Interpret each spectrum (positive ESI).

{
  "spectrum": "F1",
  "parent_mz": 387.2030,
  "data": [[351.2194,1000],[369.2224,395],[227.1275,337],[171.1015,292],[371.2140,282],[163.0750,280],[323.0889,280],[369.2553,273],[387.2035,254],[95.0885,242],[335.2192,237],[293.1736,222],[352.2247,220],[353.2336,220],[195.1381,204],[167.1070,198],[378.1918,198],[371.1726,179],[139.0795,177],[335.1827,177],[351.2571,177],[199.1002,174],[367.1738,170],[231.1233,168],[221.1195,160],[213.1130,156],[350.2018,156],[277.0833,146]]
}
Low-mass fragments fit 171.1015 C9H15O3+, 167.1070 C10H15O2+. Formula: undetermined. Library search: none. RT = 3.9 min

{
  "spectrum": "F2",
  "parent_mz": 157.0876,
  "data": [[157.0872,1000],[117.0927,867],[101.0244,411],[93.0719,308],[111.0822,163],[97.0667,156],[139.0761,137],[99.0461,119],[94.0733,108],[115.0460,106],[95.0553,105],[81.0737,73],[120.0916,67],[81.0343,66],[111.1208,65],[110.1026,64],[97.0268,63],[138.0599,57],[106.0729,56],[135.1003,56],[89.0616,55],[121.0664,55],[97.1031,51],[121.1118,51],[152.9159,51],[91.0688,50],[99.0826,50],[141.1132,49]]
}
Losses from the precursor: CH2O2 to 111.0822, C4H8 to 101.0244, C2H4O2 to 97.0667, CH2O2 + H2O to 93.0719. Formula: undetermined. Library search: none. RT = 3.4 min

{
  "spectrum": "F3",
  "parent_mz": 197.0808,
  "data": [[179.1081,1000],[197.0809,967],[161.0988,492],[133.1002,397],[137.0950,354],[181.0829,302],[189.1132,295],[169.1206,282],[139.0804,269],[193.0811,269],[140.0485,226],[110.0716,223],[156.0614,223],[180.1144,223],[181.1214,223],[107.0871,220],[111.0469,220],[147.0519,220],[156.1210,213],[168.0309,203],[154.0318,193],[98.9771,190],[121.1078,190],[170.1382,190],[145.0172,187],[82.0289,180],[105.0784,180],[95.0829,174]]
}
Tentative composition C10H13O4+. Some main peaks are unassigned, so the spectrum may be mixed. RT = 2.6 min

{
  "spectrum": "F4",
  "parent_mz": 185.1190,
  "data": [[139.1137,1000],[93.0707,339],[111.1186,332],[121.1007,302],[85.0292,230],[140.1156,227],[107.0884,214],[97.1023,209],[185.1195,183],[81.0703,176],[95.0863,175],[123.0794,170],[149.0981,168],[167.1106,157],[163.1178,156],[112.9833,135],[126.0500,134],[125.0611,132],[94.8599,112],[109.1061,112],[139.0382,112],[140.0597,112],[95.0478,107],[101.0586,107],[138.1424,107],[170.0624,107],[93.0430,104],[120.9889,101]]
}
Losses from the precursor: 2 H2O to 149.0981, C2H7N to 140.0597, CH2O2 to 139.1137, C2H2O3 to 111.1186. Low-mass fragments fit 81.0703 C6H9+. Formula: undetermined. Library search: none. RT = 3.5 min

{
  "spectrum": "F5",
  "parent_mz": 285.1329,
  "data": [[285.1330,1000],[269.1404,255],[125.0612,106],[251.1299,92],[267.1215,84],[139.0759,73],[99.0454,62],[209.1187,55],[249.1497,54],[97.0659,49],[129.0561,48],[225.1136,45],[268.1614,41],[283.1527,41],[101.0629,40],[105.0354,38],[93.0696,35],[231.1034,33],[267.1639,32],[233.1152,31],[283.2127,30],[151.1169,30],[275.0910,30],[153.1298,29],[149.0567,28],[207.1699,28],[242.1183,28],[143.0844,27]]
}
Losses from the precursor: H2O to 267.1215. Low-mass fragments fit 93.0696 C7H9+. Formula: undetermined. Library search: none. RT = 3.0 min

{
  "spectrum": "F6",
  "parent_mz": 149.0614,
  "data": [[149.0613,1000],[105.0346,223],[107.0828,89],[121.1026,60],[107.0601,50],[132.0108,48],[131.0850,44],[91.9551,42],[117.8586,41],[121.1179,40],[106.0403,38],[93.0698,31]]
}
Low-mass fragments fit 93.0698 C7H9+. Formula: undetermined. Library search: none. RT = 3.2 min

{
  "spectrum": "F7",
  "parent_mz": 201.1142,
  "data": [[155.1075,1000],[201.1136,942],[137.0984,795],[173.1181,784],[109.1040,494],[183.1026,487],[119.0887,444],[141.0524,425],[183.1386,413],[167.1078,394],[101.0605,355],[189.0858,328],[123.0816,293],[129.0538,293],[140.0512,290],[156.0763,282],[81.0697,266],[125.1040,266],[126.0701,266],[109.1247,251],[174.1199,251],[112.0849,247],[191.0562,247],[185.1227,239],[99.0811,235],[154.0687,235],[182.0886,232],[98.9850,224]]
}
Losses from the precursor: H2O to 183.1026, CO to 173.1181, CH2O2 to 155.1075, CH2O2 + H2O to 137.0984. Low-mass fragments fit 81.0697 C6H9+. Formula: undetermined. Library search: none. RT = 2.8 min

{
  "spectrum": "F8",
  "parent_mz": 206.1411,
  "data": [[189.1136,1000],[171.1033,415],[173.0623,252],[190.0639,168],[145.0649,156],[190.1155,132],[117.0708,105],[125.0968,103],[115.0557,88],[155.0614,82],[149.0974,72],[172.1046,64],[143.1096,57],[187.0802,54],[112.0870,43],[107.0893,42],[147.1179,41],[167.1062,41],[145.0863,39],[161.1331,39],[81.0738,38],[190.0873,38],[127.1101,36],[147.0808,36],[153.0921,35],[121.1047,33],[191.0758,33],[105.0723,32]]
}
Tentative composition C10H16N5+. A better scan would help confirm this. RT = 3.1 min

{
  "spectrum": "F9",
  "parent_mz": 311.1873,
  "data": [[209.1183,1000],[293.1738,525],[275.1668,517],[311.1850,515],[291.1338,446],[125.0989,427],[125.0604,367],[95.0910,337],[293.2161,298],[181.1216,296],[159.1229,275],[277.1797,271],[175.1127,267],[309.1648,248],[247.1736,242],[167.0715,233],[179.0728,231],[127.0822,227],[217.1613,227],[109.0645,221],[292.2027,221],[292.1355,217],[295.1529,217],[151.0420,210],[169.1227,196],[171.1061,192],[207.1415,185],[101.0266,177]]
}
Low-mass fragments fit 169.1227 C10H17O2+, 159.1229 C6H15N4O+, 109.0645 C7H9O+. Formula: undetermined. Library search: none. RT = 3.2 min

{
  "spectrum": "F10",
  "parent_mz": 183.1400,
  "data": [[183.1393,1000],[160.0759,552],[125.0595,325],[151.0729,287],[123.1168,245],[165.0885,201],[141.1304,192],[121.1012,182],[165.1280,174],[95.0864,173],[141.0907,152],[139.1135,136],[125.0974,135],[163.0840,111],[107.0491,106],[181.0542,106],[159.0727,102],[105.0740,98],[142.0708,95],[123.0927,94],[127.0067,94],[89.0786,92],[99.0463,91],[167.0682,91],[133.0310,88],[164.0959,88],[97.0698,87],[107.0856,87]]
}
Losses from the precursor: H2O to 165.1280. Low-mass fragments fit 107.0856 C8H11+. Formula: undetermined. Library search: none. RT = 2.9 min

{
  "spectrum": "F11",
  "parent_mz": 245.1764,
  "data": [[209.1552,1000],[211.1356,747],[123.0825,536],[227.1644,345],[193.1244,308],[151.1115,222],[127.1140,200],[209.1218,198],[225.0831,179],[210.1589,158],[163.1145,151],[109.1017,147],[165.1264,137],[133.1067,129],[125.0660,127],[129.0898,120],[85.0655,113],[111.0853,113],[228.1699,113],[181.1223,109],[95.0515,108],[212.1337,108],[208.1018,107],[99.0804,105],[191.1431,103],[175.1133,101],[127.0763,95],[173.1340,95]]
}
Tentative composition C13H25O4+. This ion alone may not settle the call. Some main peaks are unassigned, so the spectrum may be mixed. RT = 2.8 min

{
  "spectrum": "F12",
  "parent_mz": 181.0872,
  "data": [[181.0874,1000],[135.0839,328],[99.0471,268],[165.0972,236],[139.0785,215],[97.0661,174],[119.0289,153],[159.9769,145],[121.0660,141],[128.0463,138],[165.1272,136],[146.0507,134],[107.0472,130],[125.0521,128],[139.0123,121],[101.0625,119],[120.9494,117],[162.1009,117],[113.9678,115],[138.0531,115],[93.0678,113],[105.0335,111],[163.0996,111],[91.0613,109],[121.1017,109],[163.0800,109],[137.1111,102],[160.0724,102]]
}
Losses from the precursor: C2H4O2 to 121.0660. Formula: undetermined. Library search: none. RT = 3.8 min

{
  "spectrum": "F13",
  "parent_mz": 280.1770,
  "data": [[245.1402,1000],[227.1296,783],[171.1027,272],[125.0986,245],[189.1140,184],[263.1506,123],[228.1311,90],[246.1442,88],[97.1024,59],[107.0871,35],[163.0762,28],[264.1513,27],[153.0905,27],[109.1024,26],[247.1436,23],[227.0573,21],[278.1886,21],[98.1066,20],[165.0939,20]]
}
Tentative composition C12H26NO6+. A better scan would help confirm this. RT = 3.0 min

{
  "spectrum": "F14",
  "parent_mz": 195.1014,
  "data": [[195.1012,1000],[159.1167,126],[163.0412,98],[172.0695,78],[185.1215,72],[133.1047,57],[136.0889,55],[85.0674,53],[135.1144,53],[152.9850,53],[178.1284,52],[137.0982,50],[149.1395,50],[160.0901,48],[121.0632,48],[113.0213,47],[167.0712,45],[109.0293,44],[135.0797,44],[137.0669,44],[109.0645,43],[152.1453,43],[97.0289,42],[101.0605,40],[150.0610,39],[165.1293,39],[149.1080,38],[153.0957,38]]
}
Losses from the precursor: C2H4O2 to 135.0797. Low-mass fragments fit 109.0645 C7H9O+, 97.0289 C5H5O2+. Formula: undetermined. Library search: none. RT = 3.7 min

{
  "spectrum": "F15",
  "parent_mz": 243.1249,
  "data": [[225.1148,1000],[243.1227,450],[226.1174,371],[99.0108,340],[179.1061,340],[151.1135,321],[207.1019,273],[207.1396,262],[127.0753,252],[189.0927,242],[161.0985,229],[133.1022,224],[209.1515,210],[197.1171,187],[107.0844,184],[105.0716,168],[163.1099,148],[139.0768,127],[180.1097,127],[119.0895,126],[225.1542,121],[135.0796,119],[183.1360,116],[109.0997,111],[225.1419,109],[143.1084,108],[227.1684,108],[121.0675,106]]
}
Losses from the precursor: 2 H2O to 207.1019, 3 H2O to 189.0927. Low-mass fragments fit 107.0844 C8H11+. Formula: undetermined. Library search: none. RT = 3.5 min

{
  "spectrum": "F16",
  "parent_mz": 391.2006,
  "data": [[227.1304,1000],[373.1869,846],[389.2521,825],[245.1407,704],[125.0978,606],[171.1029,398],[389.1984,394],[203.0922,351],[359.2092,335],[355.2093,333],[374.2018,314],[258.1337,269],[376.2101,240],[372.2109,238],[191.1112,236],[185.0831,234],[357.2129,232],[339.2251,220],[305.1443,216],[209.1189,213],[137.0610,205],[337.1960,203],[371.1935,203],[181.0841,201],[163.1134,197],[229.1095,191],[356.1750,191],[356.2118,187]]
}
Losses from the precursor: H2O to 373.1869, HF to 371.1935, C6H10O4 to 245.1407. Formula: undetermined. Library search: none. RT = 3.7 min

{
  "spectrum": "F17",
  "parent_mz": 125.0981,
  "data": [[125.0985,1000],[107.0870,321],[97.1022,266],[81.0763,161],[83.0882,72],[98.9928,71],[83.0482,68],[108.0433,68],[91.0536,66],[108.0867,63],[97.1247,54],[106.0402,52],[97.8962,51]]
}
Losses from the precursor: H2O to 107.0870, CO to 97.1022, C2H2O to 83.0882. Formula: undetermined. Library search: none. RT = 2.7 min

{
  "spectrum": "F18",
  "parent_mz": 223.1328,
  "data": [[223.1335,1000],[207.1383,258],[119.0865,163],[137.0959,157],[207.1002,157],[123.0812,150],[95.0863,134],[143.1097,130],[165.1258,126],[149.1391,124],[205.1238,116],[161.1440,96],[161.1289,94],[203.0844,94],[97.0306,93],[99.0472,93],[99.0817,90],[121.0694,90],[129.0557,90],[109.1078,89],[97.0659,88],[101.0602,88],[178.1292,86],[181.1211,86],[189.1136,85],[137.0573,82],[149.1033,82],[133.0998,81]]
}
Tentative composition C13H19O3+. RT = 2.9 min

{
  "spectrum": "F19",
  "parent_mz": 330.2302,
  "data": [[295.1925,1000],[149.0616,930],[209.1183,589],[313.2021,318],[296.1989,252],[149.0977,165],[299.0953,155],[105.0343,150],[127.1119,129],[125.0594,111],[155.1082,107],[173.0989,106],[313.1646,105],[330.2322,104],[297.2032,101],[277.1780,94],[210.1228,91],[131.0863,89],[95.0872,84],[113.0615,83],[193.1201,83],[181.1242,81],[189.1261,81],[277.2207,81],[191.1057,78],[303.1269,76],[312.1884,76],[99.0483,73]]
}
Losses from the precursor: NH3 to 313.2021, H2O + NH3 to 295.1925. Low-mass fragments fit 127.1119 C8H15O+, 125.0594 C7H9O2+. Formula: undetermined. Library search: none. RT = 3.8 min

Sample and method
Organism: Homo sapiens
Instrument: maXis
Preparation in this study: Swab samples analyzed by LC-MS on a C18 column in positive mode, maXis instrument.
Method: C18 column, positive mode, maXis
Material: skin swab, chest
Study: Surferbiome London
